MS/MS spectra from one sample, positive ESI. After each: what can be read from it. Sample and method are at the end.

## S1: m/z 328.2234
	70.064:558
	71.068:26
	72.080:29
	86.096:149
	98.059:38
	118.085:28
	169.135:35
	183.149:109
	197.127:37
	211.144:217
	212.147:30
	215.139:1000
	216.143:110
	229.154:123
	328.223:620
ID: Tentatively CCC(C)C(NC(=O)C1CCCN1C(=O)C(N)C(C)C)C(=O)O or a related isomer (C16H29N3O4, [M+H]+). tR 171 s.
Peak formulas, by exact mass: 70.064: C4H8N+ | 86.096: C5H12N+ | 183.149: C10H19N2O+ | 211.144: C11H19N2O2+ | 215.139: C10H19N2O3+ | 229.154: C11H21N2O3+ (C5H9NO lost) | 328.223: C16H30N3O4+ (precursor)
Possible structures for C16H29N3O4 [M+H]+ (probability): Ile-Pro-Val, CCC(C)C(N)C(=O)N1CCCC1C(=O)NC(C(=O)O)C(C)C (0.28) | Leu-Pro-Val, CC(C)CC(N)C(=O)N1CCCC1C(=O)NC(C(=O)O)C(C)C (0.10) | CCC(C)C(NC(=O)C1CCCN1C(=O)C(N)C(C)C)C(=O)O (0.03) | other (0.59)

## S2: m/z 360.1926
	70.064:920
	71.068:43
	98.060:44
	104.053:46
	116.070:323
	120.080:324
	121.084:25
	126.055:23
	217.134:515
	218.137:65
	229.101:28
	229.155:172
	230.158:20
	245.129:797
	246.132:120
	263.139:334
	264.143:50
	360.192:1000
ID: Likely Phe-Pro-Pro, NC(Cc1ccccc1)C(=O)N1CCCC1C(=O)N1CCCC1C(=O)O or a close isomer (C19H25N3O4, [M+H]+). Likely class: Polypeptides. tR 173 s.
Peak formulas, by exact mass: 70.064: C4H8N+ | 98.060: C5H8NO+ | 116.070: C5H10NO2+ | 120.080: C8H10N+ | 217.134: C13H17N2O+ | 229.155: C11H21N2O3+ | 245.129: C14H17N2O2+ | 263.139: C14H19N2O3+ (C5H7NO lost) | 360.192: C19H26N3O4+ (precursor)
Possible structures for C19H25N3O4 [M+H]+ (probability): Phe-Pro-Pro, NC(Cc1ccccc1)C(=O)N1CCCC1C(=O)N1CCCC1C(=O)O (0.73) | other (0.27)

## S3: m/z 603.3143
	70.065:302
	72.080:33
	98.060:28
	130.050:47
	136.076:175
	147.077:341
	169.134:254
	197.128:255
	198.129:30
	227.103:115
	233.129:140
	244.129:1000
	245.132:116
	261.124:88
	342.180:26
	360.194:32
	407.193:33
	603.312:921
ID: Likely CC(C)C(N)C(=O)N1CCCC1C(=O)NC(Cc1ccc(O)cc1)C(=O)N1CCCC1C(=O)NC(CCC(N)=O)C(=O)O or a close isomer (C29H42N6O8, [M+H]+). tR 170 s.
Peak formulas, by exact mass: 70.065: C4H8N+ | 130.050: C5H8NO3+ | 136.076: C8H10NO+ | 147.077: C5H11N2O3+ | 169.134: C9H17N2O+ | 197.128: C10H17N2O2+ | 227.103: C10H15N2O4+ | 233.129: C13H17N2O2+ | 244.129: C10H18N3O4+ | 261.124: C14H17N2O3+ | 603.312: C29H43N6O8+ (precursor)
Possible structures for C29H42N6O8 [M+H]+ (probability): CC(C)C(N)C(=O)N1CCCC1C(=O)NC(Cc1ccc(O)cc1)C(=O)N1CCCC1C(=O)NC(CCC(N)=O)C(=O)O (0.79) | other (0.21)

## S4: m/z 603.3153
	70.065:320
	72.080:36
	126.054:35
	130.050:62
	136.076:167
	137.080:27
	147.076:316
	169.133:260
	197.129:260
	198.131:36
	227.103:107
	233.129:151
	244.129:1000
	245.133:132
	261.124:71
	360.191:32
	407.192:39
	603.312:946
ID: Likely CC(C)C(N)C(=O)N1CCCC1C(=O)NC(Cc1ccc(O)cc1)C(=O)N1CCCC1C(=O)NC(CCC(N)=O)C(=O)O or a close isomer (C29H42N6O8, [M+H]+). Likely class: Polypeptides. tR 169 s.
Peak formulas, by exact mass: 70.065: C4H8N+ | 130.050: C5H8NO3+ | 136.076: C8H10NO+ | 147.076: C5H11N2O3+ | 169.133: C9H17N2O+ | 197.129: C10H17N2O2+ | 233.129: C13H17N2O2+ | 244.129: C10H18N3O4+ | 261.124: C14H17N2O3+ | 603.312: C29H43N6O8+ (precursor)
Possible structures for C29H42N6O8 [M+H]+ (probability): CC(C)C(N)C(=O)N1CCCC1C(=O)NC(Cc1ccc(O)cc1)C(=O)N1CCCC1C(=O)NC(CCC(N)=O)C(=O)O (0.79) | other (0.21)

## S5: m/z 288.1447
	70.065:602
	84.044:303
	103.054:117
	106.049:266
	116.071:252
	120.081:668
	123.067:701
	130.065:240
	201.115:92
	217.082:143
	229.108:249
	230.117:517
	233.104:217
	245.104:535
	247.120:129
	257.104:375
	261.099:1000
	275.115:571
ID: By mass alone: 130.065 C9H8N+, 123.067 C5H7N4+, 120.081 C8H10N+, 116.071 C5H10NO2+, 106.049 C3H8NO3+, 84.044 C4H6NO+, 70.065 C4H8N+. Commonly read as 130.065 (indole methylene), 120.081 (phenylalanine immonium), 84.044 (glutamate or glutamine fragment), though other structures fit. No confident formula. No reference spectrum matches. tR 167 s.

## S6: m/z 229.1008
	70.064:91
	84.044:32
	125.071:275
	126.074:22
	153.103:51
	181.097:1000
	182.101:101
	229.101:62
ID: Tentatively cyclo(methionylpropyl), CSCCC1NC(=O)C2CCCN2C1=O or a related isomer (C10H16N2O2S, [M+H]+). tR 167 s.
Peak formulas, by exact mass: 70.064: C4H8N+ | 125.071: C6H9N2O+ | 153.103: C8H13N2O+ (C2H4OS lost) | 181.097: C9H13N2O2+ (CH4S lost) | 229.101: C10H17N2O2S+ (precursor)
Possible structures for C10H16N2O2S [M+H]+ (probability): cyclo(methionylpropyl), CSCCC1NC(=O)C2CCCN2C1=O (0.60) | other (0.40)

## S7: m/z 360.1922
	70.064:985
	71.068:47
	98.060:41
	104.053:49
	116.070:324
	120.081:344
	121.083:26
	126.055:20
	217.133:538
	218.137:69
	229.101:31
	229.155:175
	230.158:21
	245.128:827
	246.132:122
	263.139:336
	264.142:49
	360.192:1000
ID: Likely Phe-Pro-Pro, NC(Cc1ccccc1)C(=O)N1CCCC1C(=O)N1CCCC1C(=O)O or a close isomer (C19H25N3O4, [M+H]+). Likely class: Polypeptides. tR 171 s.
Peak formulas, by exact mass: 70.064: C4H8N+ | 98.060: C5H8NO+ | 116.070: C5H10NO2+ | 120.081: C8H10N+ | 217.133: C13H17N2O+ | 229.155: C11H21N2O3+ | 245.128: C14H17N2O2+ | 263.139: C14H19N2O3+ (C5H7NO lost) | 360.192: C19H26N3O4+ (precursor)
Possible structures for C19H25N3O4 [M+H]+ (probability): Phe-Pro-Pro, NC(Cc1ccccc1)C(=O)N1CCCC1C(=O)N1CCCC1C(=O)O (0.73) | other (0.27)

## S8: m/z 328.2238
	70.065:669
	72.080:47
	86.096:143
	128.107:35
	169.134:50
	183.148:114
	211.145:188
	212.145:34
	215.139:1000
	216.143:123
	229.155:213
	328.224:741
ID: Tentatively CCC(C)C(NC(=O)C1CCCN1C(=O)C(N)C(C)C)C(=O)O or a related isomer (C16H29N3O4, [M+H]+). tR 174 s.
Peak formulas, by exact mass: 70.065: C4H8N+ | 72.080: C4H10N+ | 86.096: C5H12N+ | 169.134: C9H17N2O+ | 183.148: C10H19N2O+ | 215.139: C10H19N2O3+ | 229.155: C11H21N2O3+ (C5H9NO lost) | 328.224: C16H30N3O4+ (precursor)
Possible structures for C16H29N3O4 [M+H]+ (probability): Ile-Pro-Val, CCC(C)C(N)C(=O)N1CCCC1C(=O)NC(C(=O)O)C(C)C (0.28) | Leu-Pro-Val, CC(C)CC(N)C(=O)N1CCCC1C(=O)NC(C(=O)O)C(C)C (0.10) | CCC(C)C(NC(=O)C1CCCN1C(=O)C(N)C(C)C)C(=O)O (0.03) | other (0.59)

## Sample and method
Organism: Burkholderia thailandensis
Mass spectrometer: impact II
Material: bacterial culture extract
